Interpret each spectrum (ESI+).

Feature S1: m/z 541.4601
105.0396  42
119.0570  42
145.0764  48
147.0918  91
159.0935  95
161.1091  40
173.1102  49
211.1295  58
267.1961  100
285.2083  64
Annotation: No annotation. Eluted at 10.1 min.

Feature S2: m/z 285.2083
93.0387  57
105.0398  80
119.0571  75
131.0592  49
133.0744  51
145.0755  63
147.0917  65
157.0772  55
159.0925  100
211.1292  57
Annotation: Not annotated. Eluted at 10.1 min.

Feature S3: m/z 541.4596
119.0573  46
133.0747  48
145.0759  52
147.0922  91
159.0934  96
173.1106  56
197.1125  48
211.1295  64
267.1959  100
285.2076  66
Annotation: No confident match or formula. Eluted at 10.1 min.

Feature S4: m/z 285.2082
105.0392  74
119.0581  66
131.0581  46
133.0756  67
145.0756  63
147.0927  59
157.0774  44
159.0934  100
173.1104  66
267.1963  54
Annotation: Neutral losses: H2O to 267.1963. Low-mass fragments fit 133.0756 C8H9N2+. Eluted at 10.1 min.

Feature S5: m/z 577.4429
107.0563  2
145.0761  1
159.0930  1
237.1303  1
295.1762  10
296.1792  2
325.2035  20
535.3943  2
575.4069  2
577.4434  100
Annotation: Neutral losses: C3H6 to 535.3943. Eluted at 10.1 min.

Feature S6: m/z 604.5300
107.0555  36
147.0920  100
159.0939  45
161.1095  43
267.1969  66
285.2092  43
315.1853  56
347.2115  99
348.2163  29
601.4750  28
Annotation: No annotation. Eluted at 10.2 min.

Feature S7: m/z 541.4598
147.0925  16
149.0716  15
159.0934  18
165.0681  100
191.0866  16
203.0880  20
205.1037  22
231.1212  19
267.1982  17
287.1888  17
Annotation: Not annotated. Eluted at 10.2 min.

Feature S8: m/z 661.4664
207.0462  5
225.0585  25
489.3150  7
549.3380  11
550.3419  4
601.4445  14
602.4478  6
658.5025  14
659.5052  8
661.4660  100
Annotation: Best ion formula, uncertain: C37H66NaO8+. Eluted at 10.2 min.

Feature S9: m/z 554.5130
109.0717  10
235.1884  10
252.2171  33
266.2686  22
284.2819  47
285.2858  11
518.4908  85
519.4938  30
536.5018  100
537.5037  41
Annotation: Neutral losses: H2O to 536.5018, 2 H2O to 518.4908. Eluted at 10.2 min.

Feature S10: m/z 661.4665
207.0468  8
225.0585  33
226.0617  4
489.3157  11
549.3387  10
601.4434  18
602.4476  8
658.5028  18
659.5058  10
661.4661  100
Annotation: Best ion formula, uncertain: C37H66NaO8+. Eluted at 10.2 min.

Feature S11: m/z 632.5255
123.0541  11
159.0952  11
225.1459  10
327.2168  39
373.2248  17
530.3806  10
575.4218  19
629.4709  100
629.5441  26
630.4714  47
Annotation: Unknown. Eluted at 10.4 min.

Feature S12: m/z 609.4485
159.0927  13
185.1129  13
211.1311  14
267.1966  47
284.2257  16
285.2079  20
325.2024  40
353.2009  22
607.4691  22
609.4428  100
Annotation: Unknown. Eluted at 10.5 min.

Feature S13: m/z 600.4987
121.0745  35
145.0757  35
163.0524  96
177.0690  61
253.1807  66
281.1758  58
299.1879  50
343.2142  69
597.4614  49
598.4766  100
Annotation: Unknown. Eluted at 10.5 min.

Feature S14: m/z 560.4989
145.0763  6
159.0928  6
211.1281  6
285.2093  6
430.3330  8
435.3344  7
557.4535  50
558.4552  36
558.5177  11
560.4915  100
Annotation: No annotation. Eluted at 10.6 min.

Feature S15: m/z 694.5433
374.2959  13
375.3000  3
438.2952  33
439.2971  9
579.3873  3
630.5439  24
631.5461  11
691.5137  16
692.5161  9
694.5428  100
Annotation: Likely inorganic or metal-containing ion. A better scan would help confirm this. Eluted at 10.7 min.

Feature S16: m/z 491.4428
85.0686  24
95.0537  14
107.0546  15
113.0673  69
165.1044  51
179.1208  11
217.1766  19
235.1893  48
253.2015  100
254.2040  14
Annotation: No confident match or formula. Eluted at 10.8 min.

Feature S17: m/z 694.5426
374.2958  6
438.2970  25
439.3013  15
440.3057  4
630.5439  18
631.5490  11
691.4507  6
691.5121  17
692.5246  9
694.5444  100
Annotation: Likely inorganic or metal-containing ion. A better scan would help confirm this. Eluted at 10.8 min.

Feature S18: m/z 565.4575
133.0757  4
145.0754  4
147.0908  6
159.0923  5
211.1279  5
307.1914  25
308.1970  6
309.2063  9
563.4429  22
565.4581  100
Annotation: Candidate ion formulas, none certain: C33H61N2O5+ (score 0.12, explains 58%). Low-mass fragments fit 133.0757 C8H9N2+. Eluted at 11.2 min.

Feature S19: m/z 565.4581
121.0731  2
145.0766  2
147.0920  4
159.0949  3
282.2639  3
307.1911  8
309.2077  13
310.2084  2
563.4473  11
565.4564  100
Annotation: Unassigned. Eluted at 11.2 min.

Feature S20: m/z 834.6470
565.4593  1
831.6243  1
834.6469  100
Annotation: Best ion formula, uncertain: C47H89NNaO9+. Another ion of the same compound would help confirm this. Eluted at 11.2 min.

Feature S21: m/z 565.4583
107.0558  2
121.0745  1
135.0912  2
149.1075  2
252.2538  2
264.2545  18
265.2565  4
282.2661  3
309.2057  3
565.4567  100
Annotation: Low-mass fragments fit 149.1075 C9H13N2+, 135.0912 C8H11N2+. Eluted at 11.3 min.

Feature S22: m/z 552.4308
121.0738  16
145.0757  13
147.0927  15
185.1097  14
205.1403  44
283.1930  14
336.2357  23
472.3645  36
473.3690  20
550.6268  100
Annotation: No annotation. Eluted at 11.4 min.

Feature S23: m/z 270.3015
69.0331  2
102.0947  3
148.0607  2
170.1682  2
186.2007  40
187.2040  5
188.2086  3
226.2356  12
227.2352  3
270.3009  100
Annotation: Low-mass fragments fit 69.0331 C4H5O+. Eluted at 11.6 min.

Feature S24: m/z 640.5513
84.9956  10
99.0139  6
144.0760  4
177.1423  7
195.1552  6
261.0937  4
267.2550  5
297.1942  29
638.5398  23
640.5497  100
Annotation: Not annotated. Eluted at 11.8 min.

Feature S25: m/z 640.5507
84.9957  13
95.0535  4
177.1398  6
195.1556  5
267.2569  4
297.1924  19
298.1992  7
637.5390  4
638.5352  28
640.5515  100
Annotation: No confident match or formula. Eluted at 11.8 min.

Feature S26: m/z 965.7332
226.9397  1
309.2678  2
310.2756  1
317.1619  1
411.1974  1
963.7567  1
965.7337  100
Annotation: Best ion formula, uncertain: C55H102N2O9P+. Eluted at 11.9 min.

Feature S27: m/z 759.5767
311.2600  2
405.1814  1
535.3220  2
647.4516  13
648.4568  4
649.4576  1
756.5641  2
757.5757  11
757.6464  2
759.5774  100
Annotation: No annotation. Eluted at 11.9 min.

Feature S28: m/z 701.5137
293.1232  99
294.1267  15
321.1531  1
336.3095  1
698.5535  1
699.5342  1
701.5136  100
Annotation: Candidate ion formulas, none certain: C38H73N2O7S+ (score 0.25, explains 82%). Eluted at 12.0 min.

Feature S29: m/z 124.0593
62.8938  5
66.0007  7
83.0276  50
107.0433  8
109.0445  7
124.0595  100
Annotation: Best ion formula, uncertain: C2H7N5Na+. A better scan would help confirm this. Eluted at 12.2 min.

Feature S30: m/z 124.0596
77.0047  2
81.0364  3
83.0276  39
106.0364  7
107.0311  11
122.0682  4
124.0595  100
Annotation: Best ion formula, uncertain: C2H7N5Na+. A better scan would help confirm this. Eluted at 12.2 min.

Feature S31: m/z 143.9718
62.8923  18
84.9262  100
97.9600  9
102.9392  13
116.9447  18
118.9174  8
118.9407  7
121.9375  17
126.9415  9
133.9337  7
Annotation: Likely inorganic or metal-containing ion. Eluted at 12.3 min.

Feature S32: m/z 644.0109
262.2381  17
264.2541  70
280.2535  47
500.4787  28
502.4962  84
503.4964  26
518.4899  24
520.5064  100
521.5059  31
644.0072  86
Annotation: Likely inorganic or metal-containing ion. A better scan would help confirm this. Eluted at 12.4 min.

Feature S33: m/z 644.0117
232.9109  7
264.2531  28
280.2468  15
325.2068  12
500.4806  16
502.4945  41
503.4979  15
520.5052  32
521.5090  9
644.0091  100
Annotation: Likely inorganic or metal-containing ion. A better scan would help confirm this. Eluted at 12.4 min.

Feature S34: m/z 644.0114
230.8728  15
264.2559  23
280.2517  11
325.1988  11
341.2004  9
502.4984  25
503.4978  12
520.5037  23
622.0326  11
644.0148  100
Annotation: Likely inorganic or metal-containing ion. A better scan would help confirm this. Eluted at 12.5 min.

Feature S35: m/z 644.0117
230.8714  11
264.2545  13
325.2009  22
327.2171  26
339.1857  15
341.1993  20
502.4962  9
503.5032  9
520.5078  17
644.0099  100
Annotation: Likely inorganic or metal-containing ion. A better scan would help confirm this. Eluted at 12.5 min.

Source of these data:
Species: Sarcophyton glaucum
MS platform: maXis
Method: C18 reverse phase, ESI positive, maXis
Latitude and longitude as deposited: 7.31 N, 134.52 E
Extract: dichloromethane-methanol (1:1)
Genotype: clade D
Material: soft coral tissue, dried
Project: Sarcophyton coral samples from Palau
Keywords: coral
